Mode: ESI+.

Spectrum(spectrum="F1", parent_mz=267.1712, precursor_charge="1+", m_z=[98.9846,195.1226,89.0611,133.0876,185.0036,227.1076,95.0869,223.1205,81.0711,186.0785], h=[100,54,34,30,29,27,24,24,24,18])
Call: Ion C12H28O4P+, likely [M+H]+ of C12H27O4P; structure open. Much of the strong signal is not assigned to this ion. It comes off at 399 s.

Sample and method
Listed for the study as a whole: Homo sapiens, environmental samples
MS platform: Orbitrap (Q-Exactive)
Study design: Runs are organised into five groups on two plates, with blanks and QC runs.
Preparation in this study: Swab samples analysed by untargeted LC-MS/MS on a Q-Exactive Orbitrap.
Sample metadata: material: swab
Repository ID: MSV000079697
